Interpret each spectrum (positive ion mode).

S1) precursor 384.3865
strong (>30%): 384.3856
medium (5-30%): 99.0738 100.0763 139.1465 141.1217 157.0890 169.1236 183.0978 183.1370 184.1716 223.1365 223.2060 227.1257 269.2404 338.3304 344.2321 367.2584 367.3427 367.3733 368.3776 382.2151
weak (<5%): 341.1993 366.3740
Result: Losses from the precursor: H2O to 366.3740. Low-mass fragments fit 100.0763 C5H10NO+. No confident formula. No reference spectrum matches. It comes off at 9.0 min.

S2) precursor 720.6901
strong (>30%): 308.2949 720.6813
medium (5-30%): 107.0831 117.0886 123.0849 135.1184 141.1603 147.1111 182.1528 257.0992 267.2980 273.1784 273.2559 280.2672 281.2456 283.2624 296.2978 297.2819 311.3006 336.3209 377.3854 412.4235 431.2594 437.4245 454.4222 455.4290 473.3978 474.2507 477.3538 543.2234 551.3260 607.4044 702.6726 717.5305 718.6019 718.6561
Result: Tentative formulas, best first: C46H90NO4+, score 0.10. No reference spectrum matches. It comes off at 9.9 min.

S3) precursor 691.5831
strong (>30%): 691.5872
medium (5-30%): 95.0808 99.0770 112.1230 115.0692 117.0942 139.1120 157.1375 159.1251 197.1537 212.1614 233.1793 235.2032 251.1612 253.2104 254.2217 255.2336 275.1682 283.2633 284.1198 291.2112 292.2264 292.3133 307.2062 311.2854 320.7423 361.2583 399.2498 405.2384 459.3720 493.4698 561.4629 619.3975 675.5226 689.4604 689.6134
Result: No confident formula. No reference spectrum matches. It comes off at 9.1 min.

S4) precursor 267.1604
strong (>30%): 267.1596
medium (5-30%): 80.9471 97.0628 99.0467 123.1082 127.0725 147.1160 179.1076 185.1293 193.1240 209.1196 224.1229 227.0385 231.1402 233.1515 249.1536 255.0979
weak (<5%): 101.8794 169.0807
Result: Tentative composition C15H23O4+. This scan alone may not settle the call. It comes off at 9.1 min.

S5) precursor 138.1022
strong (>30%): 138.1019 [C7H12N3+ (precursor)]
medium (5-30%): 121.0764 [C7H9N2+ loss of NH3] 122.0664
Result: Tentative composition C7H12N3+. This scan alone may not settle the call. (p = 0.77). It comes off at 9.9 min.
Ranked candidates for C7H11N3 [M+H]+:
Isaxonine, CC(C)Nc1ncccn1, p=11%
2,4,6-triaminotoluene, Cc1c(N)cc(N)cc1N, p=4%
something else, p=85%

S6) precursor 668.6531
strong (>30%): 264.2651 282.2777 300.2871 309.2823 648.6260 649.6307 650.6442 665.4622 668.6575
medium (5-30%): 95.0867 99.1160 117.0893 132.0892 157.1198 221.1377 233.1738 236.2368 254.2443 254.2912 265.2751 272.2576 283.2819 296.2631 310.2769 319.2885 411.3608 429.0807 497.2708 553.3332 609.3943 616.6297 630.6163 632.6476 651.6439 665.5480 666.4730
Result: Tentative composition C42H86NO4+. It comes off at 9.2 min.

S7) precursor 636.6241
strong (>30%): 236.2406 250.2542 [C17H32N+] 264.2641 354.3406 618.6218 [C41H80NO2+ loss of H2O] 619.6287
medium (5-30%): 171.1166 [C13H15+] 224.2375 [C15H30N+] 225.2539 234.2284 239.1736 252.2652 255.2500 257.1994 265.2859 268.2568 278.2826 [C19H36N+] 279.2277 282.2766 [C18H36NO+] 305.1181 310.3092 [C20H40NO+] 311.2859 326.3050 [C20H40NO2+] 355.3455 362.3836 372.3434 382.3578 494.4254 543.4738 591.3864 600.6068 [C41H78NO+ loss of 2 H2O] 620.6191 633.3928 634.3334 634.5734 636.6253 [C41H82NO3+ (precursor)]
Result: Ion C41H82NO3+, likely [M+H]+ of C41H81NO3; structure open. (p = 0.75). It comes off at 9.7 min.

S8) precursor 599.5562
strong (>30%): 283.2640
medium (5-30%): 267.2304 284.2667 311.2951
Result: Tentative formulas, best first: C37H75O5+, score 0.29. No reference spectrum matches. It comes off at 9.3 min.

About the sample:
Organism or sample type: Homo sapiens
Mass spectrometer: maXis
Preparation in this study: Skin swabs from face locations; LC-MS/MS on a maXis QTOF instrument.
Sample: material: facial skin swab; treatment: Colgate facial cleanser; time: day 1, 0 hours after first use
Dataset: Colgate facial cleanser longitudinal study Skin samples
